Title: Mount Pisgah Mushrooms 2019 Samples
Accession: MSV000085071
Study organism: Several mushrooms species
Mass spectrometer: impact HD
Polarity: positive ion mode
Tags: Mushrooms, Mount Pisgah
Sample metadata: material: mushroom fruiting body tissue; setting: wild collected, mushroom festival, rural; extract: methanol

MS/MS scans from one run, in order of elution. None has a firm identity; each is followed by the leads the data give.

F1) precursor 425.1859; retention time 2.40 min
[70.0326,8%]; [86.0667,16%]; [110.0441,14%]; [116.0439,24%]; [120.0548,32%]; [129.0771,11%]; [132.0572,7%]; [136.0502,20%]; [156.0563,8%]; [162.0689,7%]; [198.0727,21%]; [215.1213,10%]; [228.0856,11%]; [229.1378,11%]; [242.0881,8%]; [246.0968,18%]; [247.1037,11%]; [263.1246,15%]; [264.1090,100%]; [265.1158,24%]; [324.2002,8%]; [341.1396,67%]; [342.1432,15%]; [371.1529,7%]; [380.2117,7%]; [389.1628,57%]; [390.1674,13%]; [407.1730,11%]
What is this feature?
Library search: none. Formula: undetermined. Neutral losses: H2O to 407.1730, 2 H2O to 389.1628. Fragments with one fitting formula: 120.0548 C6H6N3+.

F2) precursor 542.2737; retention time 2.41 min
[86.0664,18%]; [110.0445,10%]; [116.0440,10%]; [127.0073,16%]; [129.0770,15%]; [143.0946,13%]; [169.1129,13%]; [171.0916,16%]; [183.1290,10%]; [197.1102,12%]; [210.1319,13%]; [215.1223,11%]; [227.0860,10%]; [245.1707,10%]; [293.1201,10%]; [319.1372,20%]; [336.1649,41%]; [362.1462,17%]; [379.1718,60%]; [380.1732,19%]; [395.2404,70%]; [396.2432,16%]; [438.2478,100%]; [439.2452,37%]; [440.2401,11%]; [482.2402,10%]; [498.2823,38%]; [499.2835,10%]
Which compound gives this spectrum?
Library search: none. Formula: undetermined. Neutral losses: CO2 to 498.2823. Fragments with one fitting formula: 171.0916 C11H11N2+.

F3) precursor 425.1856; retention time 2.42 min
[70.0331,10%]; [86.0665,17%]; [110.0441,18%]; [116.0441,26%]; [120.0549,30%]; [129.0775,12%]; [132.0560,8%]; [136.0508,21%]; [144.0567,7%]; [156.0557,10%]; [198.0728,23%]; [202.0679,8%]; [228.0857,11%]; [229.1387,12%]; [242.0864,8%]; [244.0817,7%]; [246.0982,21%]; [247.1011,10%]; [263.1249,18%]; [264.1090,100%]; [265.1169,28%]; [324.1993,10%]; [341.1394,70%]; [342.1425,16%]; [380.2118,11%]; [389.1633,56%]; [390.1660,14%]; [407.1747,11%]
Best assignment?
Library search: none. Formula: undetermined. Neutral losses: H2O to 407.1747, 2 H2O to 389.1633. Fragments with one fitting formula: 120.0549 C6H6N3+.

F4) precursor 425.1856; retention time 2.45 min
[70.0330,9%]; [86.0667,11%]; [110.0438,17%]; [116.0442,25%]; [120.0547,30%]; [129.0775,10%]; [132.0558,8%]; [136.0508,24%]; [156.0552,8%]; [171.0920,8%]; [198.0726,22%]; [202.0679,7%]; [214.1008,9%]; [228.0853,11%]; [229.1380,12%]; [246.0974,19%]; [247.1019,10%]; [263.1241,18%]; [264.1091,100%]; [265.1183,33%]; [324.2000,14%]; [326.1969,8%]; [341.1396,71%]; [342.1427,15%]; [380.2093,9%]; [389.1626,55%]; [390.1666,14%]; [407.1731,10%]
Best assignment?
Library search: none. Formula: undetermined. Neutral losses: 2 H2O to 389.1626. Fragments with one fitting formula: 171.0920 C11H11N2+, 156.0552 C9H6N3+.

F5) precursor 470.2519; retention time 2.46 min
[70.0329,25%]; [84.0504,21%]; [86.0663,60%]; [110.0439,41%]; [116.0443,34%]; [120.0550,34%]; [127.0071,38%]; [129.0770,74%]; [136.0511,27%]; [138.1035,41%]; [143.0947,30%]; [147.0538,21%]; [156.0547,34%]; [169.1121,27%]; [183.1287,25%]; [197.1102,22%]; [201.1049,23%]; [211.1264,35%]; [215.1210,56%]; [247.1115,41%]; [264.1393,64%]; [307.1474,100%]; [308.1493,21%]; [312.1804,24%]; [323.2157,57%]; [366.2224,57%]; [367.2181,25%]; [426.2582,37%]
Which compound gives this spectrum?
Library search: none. Formula: undetermined. Fragments with one fitting formula: 120.0550 C6H6N3+.

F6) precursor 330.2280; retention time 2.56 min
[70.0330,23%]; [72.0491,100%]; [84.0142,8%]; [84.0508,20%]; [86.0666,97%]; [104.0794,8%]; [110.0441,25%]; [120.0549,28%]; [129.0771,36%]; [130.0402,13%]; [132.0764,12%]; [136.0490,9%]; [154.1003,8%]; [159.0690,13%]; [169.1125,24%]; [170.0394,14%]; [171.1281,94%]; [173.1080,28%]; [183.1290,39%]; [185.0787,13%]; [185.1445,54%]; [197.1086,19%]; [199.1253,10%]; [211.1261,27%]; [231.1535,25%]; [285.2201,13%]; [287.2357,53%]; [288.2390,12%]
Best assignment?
Best ion formula, uncertain: C17H32NO5+. A better scan would help confirm this. Some main peaks are unassigned, so the spectrum may be mixed.

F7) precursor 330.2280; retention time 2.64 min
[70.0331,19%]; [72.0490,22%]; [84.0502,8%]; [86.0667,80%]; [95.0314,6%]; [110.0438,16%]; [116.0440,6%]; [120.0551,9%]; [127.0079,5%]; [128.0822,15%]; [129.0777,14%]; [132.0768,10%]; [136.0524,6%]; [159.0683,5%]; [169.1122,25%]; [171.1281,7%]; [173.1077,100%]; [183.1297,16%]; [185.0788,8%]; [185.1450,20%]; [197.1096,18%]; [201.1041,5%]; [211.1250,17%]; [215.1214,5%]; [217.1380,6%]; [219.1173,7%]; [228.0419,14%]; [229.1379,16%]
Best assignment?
Best ion formula, uncertain: C17H32NO5+. A better scan would help confirm this. Some main peaks are unassigned, so the spectrum may be mixed.

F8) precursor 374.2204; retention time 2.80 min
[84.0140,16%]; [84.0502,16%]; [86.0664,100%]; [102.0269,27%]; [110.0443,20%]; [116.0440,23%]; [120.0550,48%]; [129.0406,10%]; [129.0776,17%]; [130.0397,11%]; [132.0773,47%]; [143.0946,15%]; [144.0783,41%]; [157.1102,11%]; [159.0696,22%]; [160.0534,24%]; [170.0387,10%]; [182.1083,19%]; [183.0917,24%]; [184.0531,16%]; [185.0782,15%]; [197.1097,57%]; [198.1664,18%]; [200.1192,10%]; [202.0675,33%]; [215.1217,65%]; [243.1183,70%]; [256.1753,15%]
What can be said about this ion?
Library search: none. Formula: undetermined. Fragments with one fitting formula: 130.0397 C7H4N3+, 120.0550 C6H6N3+.
